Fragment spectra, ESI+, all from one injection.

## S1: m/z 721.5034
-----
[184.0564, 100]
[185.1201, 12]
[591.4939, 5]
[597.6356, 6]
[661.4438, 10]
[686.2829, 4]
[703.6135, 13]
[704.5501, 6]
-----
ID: Best ion formula, uncertain: C38H73O12+. This scan alone may not settle the call. Retention 1303 s.

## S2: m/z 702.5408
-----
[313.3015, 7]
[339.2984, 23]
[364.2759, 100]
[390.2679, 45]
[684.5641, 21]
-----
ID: The ion is C39H77NO7P+. Likely class: Glycerophospholipids. This scan alone may not settle the call. Retention 1307 s.

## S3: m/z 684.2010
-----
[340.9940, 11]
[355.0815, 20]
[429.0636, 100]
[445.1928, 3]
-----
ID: Reads as siloxane background ion. This scan alone may not settle the call. Retention 1310 s.

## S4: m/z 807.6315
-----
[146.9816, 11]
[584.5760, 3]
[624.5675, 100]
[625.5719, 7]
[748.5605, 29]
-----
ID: A weak lead: SM 40:2;O2, C45H89N2O6P, [M+Na]+. Retention 1322 s.
Annotated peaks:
- m/z 748.5605 C42H80NNaO6P+ loss of C3H9N
- m/z 146.9816 C2H5NaO4P+

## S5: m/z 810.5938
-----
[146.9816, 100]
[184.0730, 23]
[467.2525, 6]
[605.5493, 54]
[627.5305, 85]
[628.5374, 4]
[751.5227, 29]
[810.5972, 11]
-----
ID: Best ion formula, uncertain: C44H86NNaO8P+. This scan alone may not settle the call. Retention 1326 s.
Annotated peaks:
- m/z 810.5972 C44H86NNaO8P+ precursor
- m/z 751.5227 C41H77NaO8P+ loss of C3H9N
- m/z 628.5374 C35H76NNaO4P+
- m/z 605.5493 C39H73O4+
- m/z 467.2525 C23H41NaO6P+
- m/z 146.9816 C2H5NaO4P+

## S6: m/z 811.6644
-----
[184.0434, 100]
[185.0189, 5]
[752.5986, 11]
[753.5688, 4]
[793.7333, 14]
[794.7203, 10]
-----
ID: A weak lead: SM 42:3;O2, C47H91N2O6P, [M+H]+. Another ion of the same compound would help confirm this. Retention 1330 s.

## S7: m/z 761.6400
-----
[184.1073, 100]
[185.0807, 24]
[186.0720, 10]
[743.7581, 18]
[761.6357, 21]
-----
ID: Best ion formula, uncertain: C43H88N2O6P+. What was isolated is the M+2 isotope of that ion. Retention 1332 s.

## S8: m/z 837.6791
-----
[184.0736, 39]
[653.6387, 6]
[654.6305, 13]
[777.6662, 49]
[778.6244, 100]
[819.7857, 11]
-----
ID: Ion C49H94N2O6P+, likely [M+H]+ of C49H93N2O6P; structure open. This scan alone may not settle the call. Retention 1349 s.
Annotated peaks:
- m/z 778.6244 C47H87O6P+•
- m/z 184.0736 C5H15NO4P+

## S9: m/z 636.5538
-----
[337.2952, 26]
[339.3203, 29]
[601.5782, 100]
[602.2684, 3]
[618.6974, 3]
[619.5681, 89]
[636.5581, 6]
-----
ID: The ion is C39H74NO5+. This scan alone may not settle the call. Some main peaks are unassigned, so the spectrum may be mixed. Retention 1350 s.

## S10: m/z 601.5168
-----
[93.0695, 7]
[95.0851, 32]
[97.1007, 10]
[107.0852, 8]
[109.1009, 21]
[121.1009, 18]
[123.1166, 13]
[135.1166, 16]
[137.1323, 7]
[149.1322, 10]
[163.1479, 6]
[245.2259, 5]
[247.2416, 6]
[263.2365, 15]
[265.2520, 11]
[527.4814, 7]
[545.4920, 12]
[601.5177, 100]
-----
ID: Best ion formula, uncertain: C39H69O4+. Retention 1350 s.
Annotated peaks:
- m/z 601.5177 C39H69O4+ precursor
- m/z 545.4920 C36H65O3+ loss of C3H4O
- m/z 527.4814 C36H63O2+ loss of C3H6O2
- m/z 265.2520 C18H33O+
- m/z 263.2365 C18H31O+
- m/z 247.2416 C18H31+
- m/z 245.2259 C18H29+
- m/z 163.1479 C12H19+
- m/z 149.1322 C11H17+
- m/z 137.1323 C10H17+
- m/z 135.1166 C10H15+
- m/z 123.1166 C9H15+
- m/z 121.1009 C9H13+
- m/z 109.1009 C8H13+
- m/z 107.0852 C8H11+
- m/z 97.1007 C7H13+
- m/z 95.0851 C7H11+
- m/z 93.0695 C7H9+

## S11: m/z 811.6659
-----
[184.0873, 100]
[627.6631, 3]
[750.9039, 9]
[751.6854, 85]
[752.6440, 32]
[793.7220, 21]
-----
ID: Ion C47H92N2O6P+, likely [M+H]+ of C47H91N2O6P; structure open. This scan alone may not settle the call. Retention 1353 s.

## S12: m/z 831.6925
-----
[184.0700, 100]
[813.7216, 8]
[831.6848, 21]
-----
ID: Best ion formula, uncertain: C47H96N2O7P+. This scan alone may not settle the call. Retention 1354 s.

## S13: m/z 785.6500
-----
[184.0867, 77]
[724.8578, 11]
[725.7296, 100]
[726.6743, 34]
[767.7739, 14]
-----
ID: Best ion formula, uncertain: C45H90N2O6P+. This scan alone may not settle the call. Retention 1355 s.

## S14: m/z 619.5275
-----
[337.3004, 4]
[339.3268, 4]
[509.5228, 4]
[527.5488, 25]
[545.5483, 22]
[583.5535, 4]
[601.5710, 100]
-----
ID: Reads as inorganic or metal-containing ion. Retention 1357 s.

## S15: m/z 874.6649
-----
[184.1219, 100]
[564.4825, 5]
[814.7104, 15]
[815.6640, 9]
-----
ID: The ion is C52H93NO7P+. This scan alone may not settle the call. Some main peaks are unassigned, so the spectrum may be mixed. Retention 1362 s.

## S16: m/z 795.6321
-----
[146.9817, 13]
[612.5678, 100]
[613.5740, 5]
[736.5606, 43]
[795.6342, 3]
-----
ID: Ion C44H89N2NaO6P+, likely [M+Na]+ of C44H89N2O6P; structure open. Likely class: Sphingolipids. Retention 1365 s.
Annotated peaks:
- m/z 795.6342 C44H89N2NaO6P+ precursor
- m/z 736.5606 C41H80NNaO6P+ loss of C3H9N
- m/z 146.9817 C2H5NaO4P+

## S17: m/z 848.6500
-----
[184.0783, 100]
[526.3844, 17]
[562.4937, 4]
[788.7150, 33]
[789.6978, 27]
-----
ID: Best ion formula, uncertain: C50H91NO7P+. This scan alone may not settle the call. Some main peaks are unassigned, so the spectrum may be mixed. Retention 1366 s.

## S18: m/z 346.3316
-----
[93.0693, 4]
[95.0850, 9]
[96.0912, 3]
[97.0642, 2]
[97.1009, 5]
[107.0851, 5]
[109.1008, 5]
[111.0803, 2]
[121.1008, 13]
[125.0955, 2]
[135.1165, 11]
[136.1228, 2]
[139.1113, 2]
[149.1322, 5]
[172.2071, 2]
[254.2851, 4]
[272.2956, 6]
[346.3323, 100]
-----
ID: Tentative formulas, best first: C20H44NO3+ (score 0.32, explains 71%). Low-mass fragments fit 139.1113 C9H15O+, 135.1165 C10H15+, 125.0955 C8H13O+, 121.1008 C9H13+, 111.0803 C7H11O+, 109.1008 C8H13+, 107.0851 C8H11+, 97.1009 C7H13+, 97.0642 C6H9O+, 95.0850 C7H11+, 93.0693 C7H9+. Retention 1367 s.

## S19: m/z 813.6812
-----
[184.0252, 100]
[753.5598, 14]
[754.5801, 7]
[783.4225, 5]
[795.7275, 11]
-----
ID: Best ion formula, uncertain: C47H94N2O6P+. This scan alone may not settle the call. Retention 1368 s.

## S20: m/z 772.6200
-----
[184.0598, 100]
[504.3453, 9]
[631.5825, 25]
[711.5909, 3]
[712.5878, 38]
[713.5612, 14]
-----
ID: A weak lead: PC O-36:2, C44H86NO7P, [M+H]+. This scan alone may not settle the call. Retention 1369 s.
Annotated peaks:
- m/z 504.3453 C26H51NO6P+
- m/z 184.0598 C8H10NO4+

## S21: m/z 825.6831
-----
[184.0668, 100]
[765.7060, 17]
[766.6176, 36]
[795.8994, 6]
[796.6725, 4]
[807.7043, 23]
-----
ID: Best ion formula, uncertain: C48H94N2O6P+. This scan alone may not settle the call. Some main peaks are unassigned, so the spectrum may be mixed. Retention 1371 s.

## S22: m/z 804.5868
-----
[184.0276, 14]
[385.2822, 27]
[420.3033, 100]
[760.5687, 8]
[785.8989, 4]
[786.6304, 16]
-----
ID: The ion is C47H83NO7P+. This scan alone may not settle the call. Retention 1372 s.

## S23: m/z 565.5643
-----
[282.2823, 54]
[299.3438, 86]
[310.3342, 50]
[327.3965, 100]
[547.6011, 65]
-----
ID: The ion is C36H73N2O2+. This scan alone may not settle the call. Retention 1373 s.

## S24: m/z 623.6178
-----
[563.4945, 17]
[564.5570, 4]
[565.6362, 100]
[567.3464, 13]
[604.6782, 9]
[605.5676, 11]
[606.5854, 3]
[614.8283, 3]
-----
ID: Reads as inorganic or metal-containing ion. This scan alone may not settle the call. Retention 1374 s.

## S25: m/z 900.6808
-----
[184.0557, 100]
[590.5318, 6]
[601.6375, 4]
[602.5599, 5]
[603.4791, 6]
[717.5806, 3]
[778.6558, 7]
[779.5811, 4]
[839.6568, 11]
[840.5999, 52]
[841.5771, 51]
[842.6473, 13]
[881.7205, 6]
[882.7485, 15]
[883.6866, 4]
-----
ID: Best ion formula, uncertain: C54H95NO7P+. This scan alone may not settle the call. Retention 1374 s.

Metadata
Source: Homo sapiens
Mass spectrometer: LTQ Velos ETD
Run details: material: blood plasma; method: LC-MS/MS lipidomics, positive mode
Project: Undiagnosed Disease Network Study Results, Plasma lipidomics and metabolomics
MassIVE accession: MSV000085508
